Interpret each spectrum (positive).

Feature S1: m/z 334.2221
89.0610, int 16; 95.0870, int 20; 97.0653, int 26 [C6H9O+]; 101.0600, int 35 [C5H9O2+]; 102.0928, int 22;
115.0756, int 26 [C6H11O2+]; 123.0805, int 100 [C8H11O+]; 123.1184, int 13; 155.1085, int 12; 193.1409, int 14
Annotation: Ion formula probably C16H32NO6+. This ion alone may not settle the call. Confidence 0.85. Retention 156 s.

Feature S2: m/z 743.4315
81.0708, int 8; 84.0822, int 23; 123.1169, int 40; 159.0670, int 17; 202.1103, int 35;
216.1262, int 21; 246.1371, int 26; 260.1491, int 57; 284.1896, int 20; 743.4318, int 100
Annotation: By mass alone: 159.0670 C8H7N4+. Retention 157 s.

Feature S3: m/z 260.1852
87.0446, int 31 [C4H7O2+]; 90.9780, int 7; 123.1185, int 8; 142.1226, int 100 [C8H16NO+]; 143.1261, int 11;
149.0251, int 9; 160.0966, int 15 [C7H14NO3+]; 174.1487, int 37 [C9H20NO2+ (loss of C4H6O2)]; 237.9117, int 8; 260.1851, int 53 [C13H26NO4+ (precursor)]
Annotation: Ion formula probably C13H26NO4+. Confidence 0.89. Retention 157 s.

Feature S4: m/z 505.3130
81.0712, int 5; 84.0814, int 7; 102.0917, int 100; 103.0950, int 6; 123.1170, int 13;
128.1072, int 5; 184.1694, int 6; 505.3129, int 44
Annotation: By mass alone: 128.1072 C7H14NO+, 102.0917 C5H12NO+, 84.0814 C5H10N+. Retention 158 s.

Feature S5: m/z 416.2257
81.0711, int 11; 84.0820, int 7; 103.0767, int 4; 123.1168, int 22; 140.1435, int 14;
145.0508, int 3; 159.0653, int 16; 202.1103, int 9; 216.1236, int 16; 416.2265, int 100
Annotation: By mass alone: 140.1435 C9H18N+. Retention 158 s.

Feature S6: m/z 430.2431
81.0705, int 7 [C6H9+]; 84.0813, int 6 [C5H10N+ tetrahydropyridinium (piperidine type)]; 99.0444, int 5 [C5H7O2+]; 102.0917, int 7 [C5H12NO+]; 115.0392, int 11 [C5H7O3+ (*C(=O)CCC(=O)OC)];
123.1170, int 25; 159.0651, int 23 [C7H11O4+ (*CCOC(=O)CCC(=O)OC)]; 216.1229, int 100 [C10H18NO4+]; 217.1263, int 14; 430.2432, int 34 [C21H36NO8+ (precursor)]
Annotation: Likely COC(=O)CCC(=O)OCCN1C(C)(C)CC(OC(=O)CCC(=O)OC)CC1(C)C (C21H35NO8, [M+H]+). Confidence 0.78. Retention 158 s.
Ranked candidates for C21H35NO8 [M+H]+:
  COC(=O)CCC(=O)OCCN1C(C)(C)CC(OC(=O)CCC(=O)OC)CC1(C)C, p=0.78
  other, p=0.22

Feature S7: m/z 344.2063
102.0916, int 50; 123.0431, int 33; 123.1181, int 24; 129.0561, int 32; 135.0804, int 100 [C9H11O+];
137.0591, int 61 [C8H9O2+]; 147.0668, int 28; 163.0775, int 30; 165.0779, int 38 [C9H11NO2+•]; 168.1034, int 24
Annotation: Ion formula C17H30NO6+; adduct and structure open. A better scan would help confirm this. Confidence 0.92. Retention 159 s.

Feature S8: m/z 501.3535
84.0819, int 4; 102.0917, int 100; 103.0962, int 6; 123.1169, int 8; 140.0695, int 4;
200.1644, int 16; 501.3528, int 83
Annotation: By mass alone: 102.0917 C5H12NO+. Ranked ion formulas (unconfirmed): C26H49N2O7+ (52% of fragment height). Retention 160 s.

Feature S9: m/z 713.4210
84.0813, int 20 [C5H10N+]; 102.0927, int 8; 115.0405, int 7; 123.1170, int 23; 159.0651, int 23 [C7H11O4+];
216.1229, int 100 [C10H18NO4+]; 217.1264, int 12; 298.2009, int 28 [C16H28NO4+]; 499.3011, int 12 [C25H43N2O8+]; 713.4208, int 45 [C36H61N2O12+ (precursor)]
Annotation: Ion formula probably C36H61N2O12+. Confidence 0.67. Retention 164 s.

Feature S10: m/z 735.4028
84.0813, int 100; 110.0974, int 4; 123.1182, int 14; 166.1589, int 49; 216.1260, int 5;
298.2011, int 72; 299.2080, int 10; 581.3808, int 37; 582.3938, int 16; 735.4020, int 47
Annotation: By mass alone: 166.1589 C11H20N+, 84.0813 C5H10N+. Retention 164 s.

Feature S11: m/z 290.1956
81.0704, int 37 [C6H9+]; 99.0809, int 28 [C6H11O+]; 102.0917, int 80 [C5H12NO+]; 123.1170, int 72; 127.0769, int 27;
138.0915, int 33 [C8H12NO+]; 143.0941, int 55; 145.0499, int 43 [C6H9O4+]; 202.1072, int 100 [C9H16NO4+ (loss of C5H12O)]; 290.1952, int 31 [C14H28NO5+ (precursor)]
Annotation: Ion formula probably C14H28NO5+. This ion alone may not settle the call. Confidence 0.71. Retention 164 s.

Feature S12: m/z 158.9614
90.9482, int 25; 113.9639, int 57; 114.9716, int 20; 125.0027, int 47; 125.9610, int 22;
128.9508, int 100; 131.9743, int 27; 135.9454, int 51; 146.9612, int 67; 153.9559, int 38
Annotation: Reads as inorganic or metal-containing ion. Confidence 0.80. Retention 165 s.

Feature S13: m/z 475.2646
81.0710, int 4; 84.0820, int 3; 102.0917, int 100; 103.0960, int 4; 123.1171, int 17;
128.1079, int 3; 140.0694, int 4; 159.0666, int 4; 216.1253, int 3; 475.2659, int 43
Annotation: By mass alone: 102.0917 C5H12NO+. Retention 165 s.

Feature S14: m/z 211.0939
91.0547, int 100 [C7H7+]; 93.0712, int 10; 95.0866, int 11 [C7H11+]; 99.0451, int 9 [C5H7O2+]; 107.0869, int 11;
109.1023, int 12 [C8H13+]; 135.0819, int 10; 149.0605, int 11 [C9H9O2+ (loss of C2H6O2)]; 193.1242, int 21; 211.0968, int 64 [C11H15O4+ (precursor)]
Annotation: C11H15O4+; most likely C11H14O4 as [M+H]+. No structure assigned. Confidence 0.71. Retention 167 s.

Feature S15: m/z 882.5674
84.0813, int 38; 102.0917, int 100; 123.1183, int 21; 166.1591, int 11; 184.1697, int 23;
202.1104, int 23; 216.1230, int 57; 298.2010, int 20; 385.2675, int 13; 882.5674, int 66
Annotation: By mass alone: 166.1591 C11H20N+, 102.0917 C5H12NO+, 84.0813 C5H10N+. Retention 167 s.

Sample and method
Sample origin: Homo sapiens
Acquired on: Q Exactive
Preparation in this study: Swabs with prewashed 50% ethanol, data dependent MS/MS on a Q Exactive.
Material: skin or object surface swab
Extract: 50% ethanol swab
Title: MS Group 4 Person 4.1 through 4.4
Repository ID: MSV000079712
